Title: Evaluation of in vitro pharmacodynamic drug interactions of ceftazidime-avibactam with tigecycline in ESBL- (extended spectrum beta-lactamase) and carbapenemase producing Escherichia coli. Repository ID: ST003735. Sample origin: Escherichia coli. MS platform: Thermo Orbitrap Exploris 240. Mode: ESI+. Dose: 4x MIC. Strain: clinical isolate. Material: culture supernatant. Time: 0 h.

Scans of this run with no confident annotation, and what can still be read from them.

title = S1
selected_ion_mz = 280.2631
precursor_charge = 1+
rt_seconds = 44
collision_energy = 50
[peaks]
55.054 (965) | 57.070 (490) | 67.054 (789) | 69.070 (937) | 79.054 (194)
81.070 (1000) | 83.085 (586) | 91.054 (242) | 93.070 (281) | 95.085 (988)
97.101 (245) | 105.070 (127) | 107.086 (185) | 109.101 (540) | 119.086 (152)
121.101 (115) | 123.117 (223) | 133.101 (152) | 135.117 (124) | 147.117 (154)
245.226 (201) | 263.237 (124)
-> A weak lead: FA 18:2 amide, C18H33NO, [M+H]+. Estimated probability 0.66.
Assigned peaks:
- m/z 55.054 C4H7+
- m/z 57.070 C4H9+
- m/z 67.054 C5H7+
- m/z 69.070 C5H9+
- m/z 79.054 C6H7+
- m/z 81.070 C6H9+
- m/z 83.085 C6H11+
- m/z 91.054 C7H7+
- m/z 93.070 C7H9+
- m/z 95.085 C7H11+
- m/z 97.101 C7H13+
- m/z 105.070 C8H9+
- m/z 107.086 C8H11+
- m/z 109.101 C8H13+
- m/z 119.086 C9H11+
- m/z 121.101 C9H13+
- m/z 123.117 C9H15+
- m/z 133.101 C10H13+
- m/z 135.117 C10H15+
- m/z 147.117 C11H15+
- m/z 245.226 C18H29+ (H2O + NH3 lost)
- m/z 263.237 C18H31O+ (NH3 lost)

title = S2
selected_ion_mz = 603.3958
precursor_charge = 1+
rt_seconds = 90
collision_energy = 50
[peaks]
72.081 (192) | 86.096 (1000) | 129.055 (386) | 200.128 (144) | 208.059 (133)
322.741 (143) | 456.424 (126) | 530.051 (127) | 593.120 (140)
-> Fragments with one fitting formula: 129.055 C6H9O3+, 86.096 C5H12N+, 72.081 C4H10N+. Commonly read as 86.096 (leucine or isoleucine immonium), though other structures fit. Tentative formulas, best first: C29H55N4O9+, score 0.24.

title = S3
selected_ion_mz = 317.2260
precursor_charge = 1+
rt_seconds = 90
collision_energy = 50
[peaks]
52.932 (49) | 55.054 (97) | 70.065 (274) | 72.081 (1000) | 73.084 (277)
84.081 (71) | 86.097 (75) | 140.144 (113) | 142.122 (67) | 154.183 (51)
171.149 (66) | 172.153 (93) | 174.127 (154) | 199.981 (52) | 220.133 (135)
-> Ion C15H30N3O4+, likely [M+H]+ of C15H29N3O4; structure open. What was isolated is the M+1 isotope of that ion. Estimated probability 0.88.

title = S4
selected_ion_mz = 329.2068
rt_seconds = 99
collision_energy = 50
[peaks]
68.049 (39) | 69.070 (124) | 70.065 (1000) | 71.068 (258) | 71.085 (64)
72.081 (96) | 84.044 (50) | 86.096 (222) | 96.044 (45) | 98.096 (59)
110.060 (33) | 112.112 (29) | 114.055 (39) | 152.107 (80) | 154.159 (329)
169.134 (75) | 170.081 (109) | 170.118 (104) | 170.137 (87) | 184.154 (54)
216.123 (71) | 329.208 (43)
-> Tentative formulas, best first: C16H29N2O5+, score 0.65. The first would be C16H28N2O5 as [M+H]+. Assuming C16H29N2O5+: assigned ions: 216.123 C10H18NO4+, 170.118 C9H16NO2+, 170.081 C8H12NO3+, 169.134 C9H17N2O+, 154.159 C10H20N+, 152.107 C9H14NO+, 98.096 C6H12N+, 96.044 C5H6NO+, 86.096 C5H12N+, 84.044 C4H6NO+, 72.081 C4H10N+, 71.085 C5H11+, 70.065 C4H8N+, 69.070 C5H9+. The spectrum may be mixed.

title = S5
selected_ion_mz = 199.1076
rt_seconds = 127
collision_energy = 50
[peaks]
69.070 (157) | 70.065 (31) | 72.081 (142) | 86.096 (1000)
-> Ion C9H15N2O3+, likely [M+H]+ of C9H14N2O3; structure open. Estimated probability 0.77. The spectrum may be mixed.
Assigned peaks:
- m/z 69.070 C5H9+
- m/z 72.081 C4H10N+
- m/z 86.096 C5H12N+

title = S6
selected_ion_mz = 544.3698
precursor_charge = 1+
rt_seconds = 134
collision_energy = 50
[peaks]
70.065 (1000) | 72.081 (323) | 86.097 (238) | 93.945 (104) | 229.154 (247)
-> Fragments with one fitting formula: 86.097 C5H12N+, 72.081 C4H10N+, 70.065 C4H8N+. Commonly read as 86.097 (leucine or isoleucine immonium), 70.065 (proline immonium), though other structures fit.

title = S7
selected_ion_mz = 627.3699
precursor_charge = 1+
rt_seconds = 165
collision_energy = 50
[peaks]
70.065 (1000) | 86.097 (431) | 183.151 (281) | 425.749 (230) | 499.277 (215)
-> Fragments with one fitting formula: 86.097 C5H12N+, 70.065 C4H8N+. Commonly read as 86.097 (leucine or isoleucine immonium), 70.065 (proline immonium), though other structures fit.

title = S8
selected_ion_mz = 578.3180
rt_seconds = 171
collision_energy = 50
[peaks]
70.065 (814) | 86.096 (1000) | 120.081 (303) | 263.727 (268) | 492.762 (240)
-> Fragments with one fitting formula: 120.081 C8H10N+, 86.096 C5H12N+, 70.065 C4H8N+. Commonly read as 120.081 (phenylalanine immonium), 86.096 (leucine or isoleucine immonium), 70.065 (proline immonium), though other structures fit. The spectrum may be mixed.

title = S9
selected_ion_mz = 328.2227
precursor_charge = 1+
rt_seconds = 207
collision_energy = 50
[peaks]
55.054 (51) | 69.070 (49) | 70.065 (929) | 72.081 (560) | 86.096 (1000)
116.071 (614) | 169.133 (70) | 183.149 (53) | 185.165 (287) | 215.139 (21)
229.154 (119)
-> Tentatively Leu-Val-Pro, CC(C)CC(N)C(=O)NC(C(=O)N1CCCC1C(=O)O)C(C)C or a related isomer (C16H29N3O4, [M+H]+). Class: Carboxylic acids and derivatives. Estimated probability 0.52.
Assigned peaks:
- m/z 55.054 C4H7+
- m/z 69.070 C5H9+
- m/z 70.065 C4H8N+
- m/z 72.081 C4H10N+
- m/z 86.096 C5H12N+
- m/z 116.071 C5H10NO2+
- m/z 169.133 C9H17N2O+
- m/z 183.149 C10H19N2O+
- m/z 185.165 C10H21N2O+
- m/z 229.154 C11H21N2O3+ (C5H9NO lost)
Chance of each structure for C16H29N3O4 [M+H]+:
- Ile-Val-Pro, CCC(C)C(N)C(=O)NC(C(=O)N1CCCC1C(=O)O)C(C)C: 0.14
- Leu-Val-Pro, CC(C)CC(N)C(=O)NC(C(=O)N1CCCC1C(=O)O)C(C)C: 0.06
- Val-Ile-Pro, CCC(C)C(NC(=O)C(N)C(C)C)C(=O)N1CCCC1C(=O)O: 0.06
- something else: 0.74

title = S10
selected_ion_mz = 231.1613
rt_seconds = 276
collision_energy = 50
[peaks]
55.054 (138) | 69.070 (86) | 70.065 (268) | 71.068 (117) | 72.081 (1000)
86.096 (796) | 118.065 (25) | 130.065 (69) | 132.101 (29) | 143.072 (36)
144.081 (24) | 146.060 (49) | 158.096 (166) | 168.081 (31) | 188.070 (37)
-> Best ion formula, uncertain: C13H19N4+. Estimated probability 0.76. The spectrum may be mixed.
Assigned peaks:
- m/z 55.054 C4H7+
- m/z 69.070 C5H9+
- m/z 70.065 C4H8N+
- m/z 72.081 C4H10N+
- m/z 86.096 C5H12N+
- m/z 130.065 C9H8N+
- m/z 158.096 C11H12N+ (C2H7N3 lost)

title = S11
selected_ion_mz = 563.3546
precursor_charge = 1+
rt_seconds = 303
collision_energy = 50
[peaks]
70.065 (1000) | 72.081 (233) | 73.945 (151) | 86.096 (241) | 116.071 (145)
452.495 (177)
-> Fragments with one fitting formula: 116.071 C5H10NO2+, 86.096 C5H12N+, 72.081 C4H10N+, 70.065 C4H8N+. Commonly read as 86.096 (leucine or isoleucine immonium), 70.065 (proline immonium), though other structures fit.

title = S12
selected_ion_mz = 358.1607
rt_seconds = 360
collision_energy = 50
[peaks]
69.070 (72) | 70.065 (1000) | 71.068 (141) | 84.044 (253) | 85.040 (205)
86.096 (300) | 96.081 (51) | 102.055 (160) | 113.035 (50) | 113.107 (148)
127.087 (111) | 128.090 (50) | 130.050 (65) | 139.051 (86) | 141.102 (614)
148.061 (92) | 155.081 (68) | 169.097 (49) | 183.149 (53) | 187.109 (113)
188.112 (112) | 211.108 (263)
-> Best ion formula, uncertain: C15H24N3O7+. Class: Carboxylic acids and derivatives. Estimated probability 0.73. The spectrum may be mixed.
Assigned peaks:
- m/z 69.070 C5H9+
- m/z 70.065 C4H8N+
- m/z 84.044 C4H6NO+
- m/z 85.040 C3H5N2O+
- m/z 86.096 C5H12N+
- m/z 96.081 C6H10N+
- m/z 102.055 C4H8NO2+
- m/z 113.035 C4H5N2O2+
- m/z 113.107 C6H13N2+
- m/z 127.087 C6H11N2O+
- m/z 130.050 C5H8NO3+
- m/z 139.051 C6H7N2O2+
- m/z 141.102 C7H13N2O+
- m/z 148.061 C5H10NO4+
- m/z 155.081 C7H11N2O2+
- m/z 169.097 C8H13N2O2+
- m/z 183.149 C10H19N2O+
- m/z 187.109 C8H15N2O3+
- m/z 211.108 C10H15N2O3+

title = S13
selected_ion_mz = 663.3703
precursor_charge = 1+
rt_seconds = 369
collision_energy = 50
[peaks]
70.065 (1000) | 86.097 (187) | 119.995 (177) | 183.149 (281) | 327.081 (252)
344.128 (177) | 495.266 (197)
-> Fragments with one fitting formula: 86.097 C5H12N+, 70.065 C4H8N+. Commonly read as 86.097 (leucine or isoleucine immonium), 70.065 (proline immonium), though other structures fit.

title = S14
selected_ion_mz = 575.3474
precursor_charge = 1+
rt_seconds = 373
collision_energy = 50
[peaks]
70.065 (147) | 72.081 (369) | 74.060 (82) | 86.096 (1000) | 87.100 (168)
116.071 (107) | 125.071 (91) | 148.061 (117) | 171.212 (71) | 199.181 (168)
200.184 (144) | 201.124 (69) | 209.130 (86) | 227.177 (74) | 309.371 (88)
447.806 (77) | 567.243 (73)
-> Ion C26H48N5O9+, likely [M+H]+ of C26H47N5O9; structure open. What was isolated is the M+1 isotope of that ion. Estimated probability 0.92.

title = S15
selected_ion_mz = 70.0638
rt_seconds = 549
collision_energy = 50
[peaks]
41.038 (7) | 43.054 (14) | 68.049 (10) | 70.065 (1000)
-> Best ion formula, uncertain: C4H8N+. Estimated probability 0.88.
Assigned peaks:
- m/z 41.038 C3H5+ (CH3N lost)
- m/z 43.054 C3H7+ (HCN lost)
- m/z 70.065 C4H8N+ precursor

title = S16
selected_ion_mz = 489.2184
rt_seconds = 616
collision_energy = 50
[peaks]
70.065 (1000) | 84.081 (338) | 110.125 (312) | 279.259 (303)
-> Ion C20H33N4O10+, likely [2M+H]+ of C10H16N2O5; structure open. Class: Carboxylic acids and derivatives. This ion alone may not settle the call. Estimated probability 0.89.
Assigned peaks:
- m/z 70.065 C4H8N+
- m/z 84.081 C5H10N+

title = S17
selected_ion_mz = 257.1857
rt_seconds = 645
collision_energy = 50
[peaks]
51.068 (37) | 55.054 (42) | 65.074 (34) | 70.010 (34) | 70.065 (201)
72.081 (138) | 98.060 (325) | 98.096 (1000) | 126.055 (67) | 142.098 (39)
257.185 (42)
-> Best ion formula, uncertain: C13H25N2O3+. Estimated probability 0.83. The spectrum may be mixed.
Assigned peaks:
- m/z 55.054 C4H7+
- m/z 70.065 C4H8N+
- m/z 72.081 C4H10N+
- m/z 98.060 C5H8NO+
- m/z 98.096 C6H12N+
- m/z 126.055 C6H8NO2+
- m/z 257.185 C13H25N2O3+ precursor

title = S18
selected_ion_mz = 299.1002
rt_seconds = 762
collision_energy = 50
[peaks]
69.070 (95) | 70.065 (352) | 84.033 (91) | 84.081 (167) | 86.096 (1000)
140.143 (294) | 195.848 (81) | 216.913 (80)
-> Fragments with one fitting formula: 86.096 C5H12N+, 84.081 C5H10N+, 70.065 C4H8N+, 69.070 C5H9+. Commonly read as 86.096 (leucine or isoleucine immonium), 84.081 (lysine or pipecolate immonium), 70.065 (proline immonium), though other structures fit. Tentative formulas, best first: C9H20N2O7P+, score 0.14.

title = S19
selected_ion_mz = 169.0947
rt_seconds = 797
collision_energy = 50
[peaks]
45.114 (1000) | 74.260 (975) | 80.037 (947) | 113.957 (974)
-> Ion formula C6H14N2NaO2+; adduct and structure open. This ion alone may not settle the call. Some main peaks are unassigned, so the spectrum may be mixed.

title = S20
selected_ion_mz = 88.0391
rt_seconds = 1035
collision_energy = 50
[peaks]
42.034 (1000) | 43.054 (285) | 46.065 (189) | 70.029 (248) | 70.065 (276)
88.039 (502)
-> Mass differences fit CH2O2 to 42.034. Fragments with one fitting formula: 70.029 C3H4NO+, 42.034 C2H4N+. The spectrum may be mixed.
